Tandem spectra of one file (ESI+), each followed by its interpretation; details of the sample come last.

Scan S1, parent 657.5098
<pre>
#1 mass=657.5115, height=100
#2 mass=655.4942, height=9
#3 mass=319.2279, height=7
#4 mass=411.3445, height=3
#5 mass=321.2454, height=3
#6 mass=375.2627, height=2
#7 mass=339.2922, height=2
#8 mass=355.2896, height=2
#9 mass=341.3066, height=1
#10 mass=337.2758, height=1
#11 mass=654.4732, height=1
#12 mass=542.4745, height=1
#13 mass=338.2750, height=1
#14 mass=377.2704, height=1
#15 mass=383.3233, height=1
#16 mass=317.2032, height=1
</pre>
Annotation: Tentative composition C39H70NaO6+. This scan alone may not settle the call. RT = 11.0 min.
Fragment ions: 657.5115 C39H70NaO6+ (precursor); 355.2896 C21H39O4+; 341.3066 C21H41O3+; 339.2922 C21H39O3+; 321.2454 C20H33O3+

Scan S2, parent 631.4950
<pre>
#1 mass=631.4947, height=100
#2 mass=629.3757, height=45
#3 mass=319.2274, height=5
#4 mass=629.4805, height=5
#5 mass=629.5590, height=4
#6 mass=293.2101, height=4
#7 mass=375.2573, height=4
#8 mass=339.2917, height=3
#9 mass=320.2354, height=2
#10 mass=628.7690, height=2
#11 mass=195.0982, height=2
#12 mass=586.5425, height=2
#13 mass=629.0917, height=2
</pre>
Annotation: Tentative composition C37H68NaO6+. This scan alone may not settle the call. RT = 11.1 min

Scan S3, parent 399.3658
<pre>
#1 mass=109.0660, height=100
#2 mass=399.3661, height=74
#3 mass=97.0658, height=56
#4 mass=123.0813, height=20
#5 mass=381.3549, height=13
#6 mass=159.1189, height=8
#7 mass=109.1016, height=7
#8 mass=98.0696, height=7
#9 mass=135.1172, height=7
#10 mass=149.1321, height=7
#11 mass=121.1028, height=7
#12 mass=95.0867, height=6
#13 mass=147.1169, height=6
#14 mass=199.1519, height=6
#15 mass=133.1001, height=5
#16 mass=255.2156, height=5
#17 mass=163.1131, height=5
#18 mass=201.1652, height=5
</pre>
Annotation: Tentatively campest-4-en-3-one, CC(C)C(C)CCC(C)C1CCC2C3CCC4=CC(=O)CCC4(C)C3CCC12C (C28H46O, [M+H]+). RT = 11.0 min.
Candidates for C28H46O [M+H]+, with the chance of each: campest-4-en-3-one, CC(C)C(C)CCC(C)C1CCC2C3CCC4=CC(=O)CCC4(C)C3CCC12C, p=68%; CCC(C)CCCC(C)C1CCC2C3CCC4=CC(=O)CCC4(C)C3CCC12C, p=3%; none of these, p=29%
Fragment ions: 399.3661 C28H47O+ (precursor); 381.3549 C28H45+ loss of H2O; 201.1652 C15H21+; 163.1131 C11H15O+; 159.1189 C12H15+; 149.1321 C11H17+; 147.1169 C11H15+; 135.1172 C10H15+; 133.1001 C10H13+; 123.0813 C8H11O+; 121.1028 C9H13+; 109.1016 C8H13+; 109.0660 C7H9O+; 97.0658 C6H9O+; 95.0867 C7H11+

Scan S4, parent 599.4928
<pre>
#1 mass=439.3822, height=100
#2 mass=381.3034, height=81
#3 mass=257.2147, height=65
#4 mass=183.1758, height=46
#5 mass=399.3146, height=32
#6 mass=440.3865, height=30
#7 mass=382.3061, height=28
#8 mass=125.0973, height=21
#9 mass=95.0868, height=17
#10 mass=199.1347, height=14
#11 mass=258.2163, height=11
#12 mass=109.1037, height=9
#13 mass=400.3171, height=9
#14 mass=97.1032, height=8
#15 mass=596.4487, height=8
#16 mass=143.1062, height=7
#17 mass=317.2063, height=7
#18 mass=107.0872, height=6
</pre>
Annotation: Tentative composition C35H67O7+. RT = 10.9 min.
Fragment ions: 439.3822 C27H51O4+; 399.3146 C23H43O5+; 381.3034 C23H41O4+; 257.2147 C15H29O3+; 199.1347 C11H19O3+; 183.1758 C12H23O+; 143.1062 C8H15O2+; 125.0973 C8H13O+; 107.0872 C8H11+; 97.1032 C7H13+; 95.0868 C7H11+

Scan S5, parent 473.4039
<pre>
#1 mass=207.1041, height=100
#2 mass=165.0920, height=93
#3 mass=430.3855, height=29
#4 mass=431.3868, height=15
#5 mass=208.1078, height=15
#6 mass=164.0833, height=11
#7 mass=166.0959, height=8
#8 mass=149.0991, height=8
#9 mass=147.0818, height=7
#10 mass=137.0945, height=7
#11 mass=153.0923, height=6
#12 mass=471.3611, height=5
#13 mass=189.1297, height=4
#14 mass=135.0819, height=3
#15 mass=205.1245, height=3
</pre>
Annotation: alpha-TOCHOPHERYL ACETATE, CC(=O)Oc1c(C)c(C)c2c(c1C)CCC(C)(CCCC(C)CCCC(C)CCCC(C)C)O2 or a close isomer (C31H52O3, [M+H]+). This scan alone may not settle the call. RT = 11.4 min.
Candidates for C31H52O3 [M+H]+, with the chance of each: alpha-TOCHOPHERYL ACETATE, CC(=O)Oc1c(C)c(C)c2c(c1C)CCC(C)(CCCC(C)CCCC(C)CCCC(C)C)O2, p=36%; Cc1c(C)c2c(c(C)c1OCC=O)CCC(C)(CCCC(C)CCCC(C)CCCC(C)C)O2, p=11%; CCC1COc2c(C)c(C)c(OC(C)=O)c(C)c2C1CCC(C)CCCC(C)CCCC(C)C, p=8%; CC(=O)Oc1c(C)c(C)c2c(c1C)CC(C)(C)C(CCC(C)CCCC(C)CCCC(C)C)O2, p=6%; none of these, p=39%
Fragment ions: 431.3868 C29H51O2+ loss of C2H2O; 207.1041 C12H15O3+; 165.0920 C10H13O2+; 153.0923 C9H13O2+; 147.0818 C10H11O+

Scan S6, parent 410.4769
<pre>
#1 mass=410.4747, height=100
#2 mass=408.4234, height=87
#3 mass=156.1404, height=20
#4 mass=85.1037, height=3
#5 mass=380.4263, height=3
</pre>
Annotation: Tentative composition C28H60N+. This scan alone may not settle the call. RT = 11.0 min

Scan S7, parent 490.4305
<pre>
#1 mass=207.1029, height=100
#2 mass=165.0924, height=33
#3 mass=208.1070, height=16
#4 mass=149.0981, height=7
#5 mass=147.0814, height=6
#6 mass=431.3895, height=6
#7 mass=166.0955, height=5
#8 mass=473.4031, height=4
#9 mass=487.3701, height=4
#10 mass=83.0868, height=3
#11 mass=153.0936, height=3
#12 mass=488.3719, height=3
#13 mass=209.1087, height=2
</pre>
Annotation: Tentatively alpha-TOCHOPHERYL ACETATE, CC(=O)Oc1c(C)c(C)c2c(c1C)CCC(C)(CCCC(C)CCCC(C)CCCC(C)C)O2 or a related isomer (C31H52O3, [M+NH4]+). This scan alone may not settle the call. RT = 11.5 min.
Candidates for C31H52O3 [M+NH4]+, with the chance of each: alpha-TOCHOPHERYL ACETATE, CC(=O)Oc1c(C)c(C)c2c(c1C)CCC(C)(CCCC(C)CCCC(C)CCCC(C)C)O2, p=39%; CCCCCCCCCCCCCCCCC1(C)CCc2c(C)c(OC(C)=O)c(C)c(C)c2O1, p=3%; CC(=O)Oc1c(C)c(C)c2c(c1C)CCC(C)(CCCCC(C)CCCC(C)CCC(C)C)O2, p=3%; none of these, p=55%
Fragment ions: 431.3895 C29H51O2+ loss of C2H5NO; 207.1029 C12H15O3+; 165.0924 C10H13O2+; 149.0981 C10H13O+; 147.0814 C10H11O+

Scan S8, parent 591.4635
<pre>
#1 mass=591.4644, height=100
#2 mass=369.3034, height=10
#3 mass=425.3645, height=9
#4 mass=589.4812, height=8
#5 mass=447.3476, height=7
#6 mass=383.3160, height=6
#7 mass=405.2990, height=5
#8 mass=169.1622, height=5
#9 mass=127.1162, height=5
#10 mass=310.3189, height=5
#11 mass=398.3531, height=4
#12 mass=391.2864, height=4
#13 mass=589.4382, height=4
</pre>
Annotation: Tentative composition C34H64NaO6+. RT = 12.0 min.
Fragment ions: 591.4644 C34H64NaO6+ (precursor); 447.3476 C26H48NaO4+; 405.2990 C23H42NaO4+; 391.2864 C22H40NaO4+; 369.3034 C22H41O4+

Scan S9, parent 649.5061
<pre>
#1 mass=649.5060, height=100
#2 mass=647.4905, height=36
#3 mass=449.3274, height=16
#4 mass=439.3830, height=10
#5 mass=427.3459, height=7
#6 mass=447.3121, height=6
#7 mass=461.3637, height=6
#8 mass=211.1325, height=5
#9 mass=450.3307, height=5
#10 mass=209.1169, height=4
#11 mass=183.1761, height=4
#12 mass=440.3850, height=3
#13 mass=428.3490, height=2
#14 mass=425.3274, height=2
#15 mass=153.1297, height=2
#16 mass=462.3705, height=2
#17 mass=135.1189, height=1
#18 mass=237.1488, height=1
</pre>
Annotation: Formula candidates: C39H69O7+, score 0.62. The first would be C39H68O7 as [M+H]+. Assuming C39H69O7+: main product ions: 461.3637 C29H49O4+, 449.3274 C27H45O5+, 447.3121 C27H43O5+, 439.3830 C27H51O4+, 427.3459 C25H47O5+, 425.3274 C25H45O5+, 211.1325 C12H19O3+, 209.1169 C12H17O3+, 183.1761 C12H23O+, 153.1297 C10H17O+. RT = 11.2 min

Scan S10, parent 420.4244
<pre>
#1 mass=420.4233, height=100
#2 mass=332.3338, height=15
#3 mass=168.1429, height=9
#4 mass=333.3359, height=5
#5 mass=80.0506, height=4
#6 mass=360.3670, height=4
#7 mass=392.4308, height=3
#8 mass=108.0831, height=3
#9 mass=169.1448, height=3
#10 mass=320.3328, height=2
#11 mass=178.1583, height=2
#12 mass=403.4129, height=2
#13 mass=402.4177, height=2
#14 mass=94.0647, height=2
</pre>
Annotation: Precursor loses H2O to 402.4177, CO to 392.4308. Small ions: 80.0506 C5H6N+. RT = 11.1 min

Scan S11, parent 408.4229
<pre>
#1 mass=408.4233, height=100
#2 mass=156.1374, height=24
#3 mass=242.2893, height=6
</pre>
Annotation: Ion C27H54NO+, likely [M+H]+ of C27H53NO; structure open. This scan alone may not settle the call. RT = 11.0 min.
Fragment ions: 408.4233 C27H54NO+ (precursor); 156.1374 C9H18NO+

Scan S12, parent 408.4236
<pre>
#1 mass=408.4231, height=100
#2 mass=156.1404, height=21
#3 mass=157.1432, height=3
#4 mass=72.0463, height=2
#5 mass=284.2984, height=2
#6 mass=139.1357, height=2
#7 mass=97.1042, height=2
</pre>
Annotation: Tentative composition C27H54NO+. This scan alone may not settle the call. RT = 11.0 min.
Fragment ions: 408.4231 C27H54NO+ (precursor); 284.2984 C18H38NO+; 156.1404 C9H18NO+; 72.0463 C3H6NO+

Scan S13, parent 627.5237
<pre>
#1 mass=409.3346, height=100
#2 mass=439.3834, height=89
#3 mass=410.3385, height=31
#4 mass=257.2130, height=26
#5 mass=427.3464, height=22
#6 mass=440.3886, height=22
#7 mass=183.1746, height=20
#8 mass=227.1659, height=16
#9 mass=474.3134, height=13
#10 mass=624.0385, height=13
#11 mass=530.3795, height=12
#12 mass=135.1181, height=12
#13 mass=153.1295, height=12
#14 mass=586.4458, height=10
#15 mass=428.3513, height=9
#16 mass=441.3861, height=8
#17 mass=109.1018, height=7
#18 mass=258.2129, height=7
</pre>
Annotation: Tentative composition C37H71O7+. RT = 11.2 min.
Fragment ions: 439.3834 C27H51O4+; 427.3464 C25H47O5+; 409.3346 C25H45O4+; 257.2130 C15H29O3+; 227.1659 C13H23O3+; 183.1746 C12H23O+; 153.1295 C10H17O+; 135.1181 C10H15+; 109.1018 C8H13+

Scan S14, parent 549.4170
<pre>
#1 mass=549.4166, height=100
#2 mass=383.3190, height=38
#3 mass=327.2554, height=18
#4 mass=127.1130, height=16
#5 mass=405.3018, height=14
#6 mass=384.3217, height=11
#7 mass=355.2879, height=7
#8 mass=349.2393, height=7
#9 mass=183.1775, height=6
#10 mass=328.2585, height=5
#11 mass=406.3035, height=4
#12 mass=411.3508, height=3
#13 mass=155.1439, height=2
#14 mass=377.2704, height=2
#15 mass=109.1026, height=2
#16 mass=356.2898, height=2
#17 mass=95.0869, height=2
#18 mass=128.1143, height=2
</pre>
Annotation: Ion C31H58NaO6+, likely [M+Na]+ of C31H58O6; structure open. This scan alone may not settle the call. RT = 11.2 min.
Fragment ions: 549.4166 C31H58NaO6+ (precursor); 405.3018 C23H42NaO4+; 377.2704 C21H38NaO4+; 355.2879 C21H39O4+; 349.2393 C19H34NaO4+; 155.1439 C10H19O+; 127.1130 C8H15O+; 109.1026 C8H13+; 95.0869 C7H11+

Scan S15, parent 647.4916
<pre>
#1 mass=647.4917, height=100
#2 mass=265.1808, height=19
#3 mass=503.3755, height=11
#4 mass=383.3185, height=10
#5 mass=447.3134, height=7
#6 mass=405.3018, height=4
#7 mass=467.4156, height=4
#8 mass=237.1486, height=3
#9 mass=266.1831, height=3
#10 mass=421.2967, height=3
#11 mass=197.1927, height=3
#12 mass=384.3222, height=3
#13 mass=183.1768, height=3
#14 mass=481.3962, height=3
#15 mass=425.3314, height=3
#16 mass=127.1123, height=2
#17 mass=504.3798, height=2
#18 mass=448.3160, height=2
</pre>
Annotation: Tentative composition C37H68NaO7+. RT = 11.4 min.
Fragment ions: 647.4917 C37H68NaO7+ (precursor); 503.3755 C29H52NaO5+; 481.3962 C29H53O5+; 467.4156 C29H55O4+; 447.3134 C25H44NaO5+; 425.3314 C25H45O5+; 197.1927 C13H25O+; 183.1768 C12H23O+; 127.1123 C8H15O+

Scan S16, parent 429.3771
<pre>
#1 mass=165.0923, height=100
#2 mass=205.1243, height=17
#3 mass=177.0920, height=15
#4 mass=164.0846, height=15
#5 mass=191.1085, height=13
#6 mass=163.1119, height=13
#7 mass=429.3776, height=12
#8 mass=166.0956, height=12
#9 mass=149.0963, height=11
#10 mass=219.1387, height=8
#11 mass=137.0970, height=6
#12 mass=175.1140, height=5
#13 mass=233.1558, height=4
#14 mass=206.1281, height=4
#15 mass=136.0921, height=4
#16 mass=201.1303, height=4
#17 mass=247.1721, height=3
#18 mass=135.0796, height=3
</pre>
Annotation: Ion C29H49O2+, likely [M+H]+ of C29H48O2; structure open. Class: Prenol lipids. RT = 11.1 min.
Candidates for C29H48O2 [M+H]+, with the chance of each: C=C(C)CCCC(C)CCCC(C)CCCC1(C)CCc2c(C)c(O)c(C)c(C)c2O1, p=30%; C=C(C)C(CCC(C)CCCC(C)C)CCC1(C)CCc2c(C)c(O)c(C)c(C)c2O1, p=3%; none of these, p=67%
Fragment ions: 429.3776 C29H49O2+ (precursor); 233.1558 C15H21O2+; 219.1387 C14H19O2+; 205.1243 C13H17O2+; 191.1085 C12H15O2+; 177.0920 C11H13O2+; 175.1140 C12H15O+; 165.0923 C10H13O2+; 163.1119 C11H15O+; 149.0963 C10H13O+; 137.0970 C9H13O+

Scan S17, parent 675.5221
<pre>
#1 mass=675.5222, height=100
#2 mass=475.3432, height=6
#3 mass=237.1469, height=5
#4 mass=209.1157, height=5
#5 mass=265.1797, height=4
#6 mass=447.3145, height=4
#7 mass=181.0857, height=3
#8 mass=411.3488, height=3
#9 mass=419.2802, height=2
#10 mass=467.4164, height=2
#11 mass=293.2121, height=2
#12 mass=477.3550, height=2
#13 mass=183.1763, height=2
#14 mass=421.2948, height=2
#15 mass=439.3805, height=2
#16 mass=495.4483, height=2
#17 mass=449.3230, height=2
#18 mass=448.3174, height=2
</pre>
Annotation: Tentative composition C39H72NaO7+. RT = 11.9 min.
Fragment ions: 675.5222 C39H72NaO7+ (precursor); 495.4483 C31H59O4+; 475.3432 C27H48NaO5+; 467.4164 C29H55O4+; 449.3230 C25H46NaO5+; 447.3145 C25H44NaO5+; 419.2802 C23H40NaO5+; 209.1157 C10H18NaO3+; 183.1763 C12H23O+

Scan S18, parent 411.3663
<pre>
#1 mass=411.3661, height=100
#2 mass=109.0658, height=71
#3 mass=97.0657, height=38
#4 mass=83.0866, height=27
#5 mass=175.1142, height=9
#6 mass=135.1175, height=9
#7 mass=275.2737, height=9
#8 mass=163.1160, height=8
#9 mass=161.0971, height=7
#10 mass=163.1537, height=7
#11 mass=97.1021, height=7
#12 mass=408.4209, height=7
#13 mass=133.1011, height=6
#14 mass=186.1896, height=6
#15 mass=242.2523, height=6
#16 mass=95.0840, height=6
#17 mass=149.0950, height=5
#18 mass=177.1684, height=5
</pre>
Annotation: Ion C29H47O+, likely [M+H]+ of C29H46O; structure open. RT = 11.1 min.
Candidates for C29H46O [M+H]+, with the chance of each: Stigmasta-4,22-dien-3-one, CCC(C=CC(C)C1CCC2C3CCC4=CC(=O)CCC4(C)C3CCC12C)C(C)C, p=51%; C=C(CCC(C)C1CCC2C3CCC4=CC(=O)CCC4(C)C3CCC12C)C(C)CC, p=4%; C=C(CCC(C)C1CCC2C3CCC4=CC(=O)CCC4(C)C3CCC12C)C(C)(C)C, p=3%; none of these, p=42%
Fragment ions: 411.3661 C29H47O+ (precursor); 275.2737 C20H35+; 175.1142 C12H15O+; 161.0971 C11H13O+; 135.1175 C10H15+; 133.1011 C10H13+; 109.0658 C7H9O+; 97.1021 C7H13+; 97.0657 C6H9O+; 83.0866 C6H11+

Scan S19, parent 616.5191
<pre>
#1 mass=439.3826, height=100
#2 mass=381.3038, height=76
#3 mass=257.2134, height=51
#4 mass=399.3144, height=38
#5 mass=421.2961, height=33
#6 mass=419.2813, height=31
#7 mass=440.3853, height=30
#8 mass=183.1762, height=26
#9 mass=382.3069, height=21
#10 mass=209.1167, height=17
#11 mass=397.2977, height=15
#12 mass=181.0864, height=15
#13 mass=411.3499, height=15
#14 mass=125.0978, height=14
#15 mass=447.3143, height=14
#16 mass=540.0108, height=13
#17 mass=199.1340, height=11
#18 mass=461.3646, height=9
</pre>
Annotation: Tentative composition C35H70NO7+. RT = 10.9 min.
Fragment ions: 439.3826 C27H51O4+; 411.3499 C25H47O4+; 399.3144 C23H43O5+; 257.2134 C15H29O3+; 209.1167 C12H17O3+; 199.1340 C11H19O3+; 183.1762 C12H23O+; 181.0864 C10H13O3+; 125.0978 C8H13O+

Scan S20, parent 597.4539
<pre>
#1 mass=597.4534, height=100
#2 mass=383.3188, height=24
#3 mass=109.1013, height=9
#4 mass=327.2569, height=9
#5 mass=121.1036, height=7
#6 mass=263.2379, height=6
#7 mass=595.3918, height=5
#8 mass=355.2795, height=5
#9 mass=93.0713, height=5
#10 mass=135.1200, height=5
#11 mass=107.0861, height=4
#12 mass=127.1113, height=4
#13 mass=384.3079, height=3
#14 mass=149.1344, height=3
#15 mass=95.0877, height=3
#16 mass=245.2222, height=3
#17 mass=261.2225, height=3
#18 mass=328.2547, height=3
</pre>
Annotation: Small ions: 149.1344 C11H17+, 95.0877 C7H11+, 93.0713 C7H9+. RT = 11.2 min

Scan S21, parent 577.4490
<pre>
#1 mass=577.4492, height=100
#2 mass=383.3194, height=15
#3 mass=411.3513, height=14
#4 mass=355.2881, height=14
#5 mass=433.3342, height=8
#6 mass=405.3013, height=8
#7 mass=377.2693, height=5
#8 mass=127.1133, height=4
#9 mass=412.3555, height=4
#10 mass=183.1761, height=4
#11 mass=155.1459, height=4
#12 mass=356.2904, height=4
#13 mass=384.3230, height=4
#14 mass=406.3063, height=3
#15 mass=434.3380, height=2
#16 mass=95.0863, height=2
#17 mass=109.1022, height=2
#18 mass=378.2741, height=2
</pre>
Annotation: Tentative composition C33H62NaO6+. RT = 11.6 min.
Fragment ions: 577.4492 C33H62NaO6+ (precursor); 433.3342 C25H46NaO4+; 411.3513 C25H47O4+; 405.3013 C23H42NaO4+; 383.3194 C23H43O4+; 377.2693 C21H38NaO4+; 355.2881 C21H39O4+; 183.1761 C12H23O+; 127.1133 C8H15O+; 109.1022 C8H13+; 95.0863 C7H11+

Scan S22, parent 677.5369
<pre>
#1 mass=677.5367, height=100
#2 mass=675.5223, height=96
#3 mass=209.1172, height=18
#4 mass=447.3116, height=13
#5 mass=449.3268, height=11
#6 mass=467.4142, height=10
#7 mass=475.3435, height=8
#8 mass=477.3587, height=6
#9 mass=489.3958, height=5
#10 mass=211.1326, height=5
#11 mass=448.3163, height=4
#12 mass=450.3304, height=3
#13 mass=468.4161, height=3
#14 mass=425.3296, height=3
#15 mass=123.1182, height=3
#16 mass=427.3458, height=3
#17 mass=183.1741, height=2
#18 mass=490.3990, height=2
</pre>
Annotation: Tentative composition C39H74NaO7+. This scan alone may not settle the call. RT = 11.9 min

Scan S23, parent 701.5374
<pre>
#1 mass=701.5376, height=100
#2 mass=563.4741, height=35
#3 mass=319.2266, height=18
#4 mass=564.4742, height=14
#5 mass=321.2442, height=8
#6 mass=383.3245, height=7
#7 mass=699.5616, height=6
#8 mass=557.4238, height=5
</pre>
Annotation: Tentative composition C41H74NaO7+. RT = 11.8 min.
Fragment ions: 701.5376 C41H74NaO7+ (precursor); 563.4741 C35H63O5+; 557.4238 C33H58NaO5+

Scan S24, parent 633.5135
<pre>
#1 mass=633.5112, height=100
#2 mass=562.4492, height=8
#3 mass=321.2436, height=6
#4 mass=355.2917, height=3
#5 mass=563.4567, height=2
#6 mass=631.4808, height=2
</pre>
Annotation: Tentatively the lipid HexCer 28:1;O2 (C34H65NO8, [M+NH4]+). This scan alone may not settle the call. RT = 11.3 min.
Fragment ions: 633.5112 C34H69N2O8+ (precursor); 563.4567 C31H63O8+ loss of C3H6N2; 562.4492 C34H60NO5+ loss of H9NO3; 321.2436 C20H33O3+

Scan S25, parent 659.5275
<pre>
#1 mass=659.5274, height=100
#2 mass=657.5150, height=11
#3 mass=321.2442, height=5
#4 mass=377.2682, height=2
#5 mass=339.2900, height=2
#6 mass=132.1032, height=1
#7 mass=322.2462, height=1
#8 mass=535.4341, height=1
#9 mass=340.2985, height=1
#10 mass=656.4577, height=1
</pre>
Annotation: Ion formula C39H72NaO6+; adduct and structure open. RT = 11.3 min

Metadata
Source given for the study: food metagenome
Acquired on: maXis
Study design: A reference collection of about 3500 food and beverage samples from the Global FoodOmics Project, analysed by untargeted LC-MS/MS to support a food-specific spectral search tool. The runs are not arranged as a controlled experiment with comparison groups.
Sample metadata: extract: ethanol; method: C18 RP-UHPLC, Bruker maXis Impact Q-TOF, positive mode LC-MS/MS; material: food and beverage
Data set: Global Foodomics dataset 3500
